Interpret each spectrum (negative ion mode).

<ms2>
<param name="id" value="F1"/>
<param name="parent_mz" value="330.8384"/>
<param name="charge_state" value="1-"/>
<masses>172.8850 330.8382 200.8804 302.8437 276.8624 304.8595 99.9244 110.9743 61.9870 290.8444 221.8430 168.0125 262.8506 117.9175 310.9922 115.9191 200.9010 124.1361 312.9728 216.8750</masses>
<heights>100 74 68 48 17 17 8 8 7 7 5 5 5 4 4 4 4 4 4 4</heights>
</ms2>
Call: Likely inorganic or metal-containing ion. Confidence 0.80. Eluted at 12.0 min. Energy setting: 40.

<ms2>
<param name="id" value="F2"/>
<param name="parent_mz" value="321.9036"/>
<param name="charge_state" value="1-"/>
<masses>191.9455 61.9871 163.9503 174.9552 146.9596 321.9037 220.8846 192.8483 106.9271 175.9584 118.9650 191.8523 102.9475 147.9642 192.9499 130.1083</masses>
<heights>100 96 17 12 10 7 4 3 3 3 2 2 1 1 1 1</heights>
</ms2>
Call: Likely inorganic or metal-containing ion. Confidence 0.80. Eluted at 12.0 min. Energy setting: 40.

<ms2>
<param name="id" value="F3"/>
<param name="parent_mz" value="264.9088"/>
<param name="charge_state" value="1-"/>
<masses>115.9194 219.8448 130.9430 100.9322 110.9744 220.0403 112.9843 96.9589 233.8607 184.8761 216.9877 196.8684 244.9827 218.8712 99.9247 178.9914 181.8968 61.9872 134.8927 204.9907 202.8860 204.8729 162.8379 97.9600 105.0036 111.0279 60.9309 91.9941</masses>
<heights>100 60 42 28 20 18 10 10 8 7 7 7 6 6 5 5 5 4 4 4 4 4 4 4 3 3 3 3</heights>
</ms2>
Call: Likely inorganic or metal-containing ion. Confidence 0.80. Eluted at 12.0 min. Energy setting: 40.

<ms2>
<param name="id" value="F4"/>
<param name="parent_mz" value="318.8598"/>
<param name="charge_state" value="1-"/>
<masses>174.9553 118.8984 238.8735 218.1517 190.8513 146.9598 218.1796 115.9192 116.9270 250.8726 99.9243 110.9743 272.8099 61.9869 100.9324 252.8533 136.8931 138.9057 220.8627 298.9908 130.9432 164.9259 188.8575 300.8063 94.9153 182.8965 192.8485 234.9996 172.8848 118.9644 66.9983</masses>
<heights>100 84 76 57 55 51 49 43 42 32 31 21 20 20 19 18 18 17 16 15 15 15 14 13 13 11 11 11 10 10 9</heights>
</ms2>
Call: Likely inorganic or metal-containing ion. Confidence 0.80. The spectrum may be mixed. Eluted at 12.0 min. Energy setting: 40.

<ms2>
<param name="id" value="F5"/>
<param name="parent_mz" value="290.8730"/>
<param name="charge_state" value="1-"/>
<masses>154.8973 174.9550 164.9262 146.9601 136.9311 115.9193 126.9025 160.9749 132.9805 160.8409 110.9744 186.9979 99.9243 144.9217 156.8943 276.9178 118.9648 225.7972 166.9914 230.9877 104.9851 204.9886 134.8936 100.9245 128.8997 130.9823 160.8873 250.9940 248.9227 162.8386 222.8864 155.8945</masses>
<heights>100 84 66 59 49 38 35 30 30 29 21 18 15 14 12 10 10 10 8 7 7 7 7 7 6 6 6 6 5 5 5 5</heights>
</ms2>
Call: Likely inorganic or metal-containing ion. Confidence 0.80. Eluted at 12.0 min. Energy setting: 40.

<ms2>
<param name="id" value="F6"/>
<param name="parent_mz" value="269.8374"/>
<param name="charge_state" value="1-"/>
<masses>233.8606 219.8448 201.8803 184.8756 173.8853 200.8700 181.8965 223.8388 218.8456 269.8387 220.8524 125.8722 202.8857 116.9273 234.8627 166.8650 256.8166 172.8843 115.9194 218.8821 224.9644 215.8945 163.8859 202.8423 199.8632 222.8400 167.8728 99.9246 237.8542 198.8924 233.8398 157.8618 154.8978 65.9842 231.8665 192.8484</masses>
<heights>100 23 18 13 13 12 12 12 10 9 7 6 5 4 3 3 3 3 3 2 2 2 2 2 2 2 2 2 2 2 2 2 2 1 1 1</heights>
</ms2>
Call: Likely inorganic or metal-containing ion. Confidence 0.80. Eluted at 12.0 min. Energy setting: 40.

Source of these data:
Sample origin: Edwardsiella tarda
Mass spectrometer: Agilent 6470A
Sample metadata: treatment: control (no arginine); time: 5 h; material: Bacterial cells; medium: M9 minimal medium; strain: ATCC 15947; sample source: Wild-type
Project: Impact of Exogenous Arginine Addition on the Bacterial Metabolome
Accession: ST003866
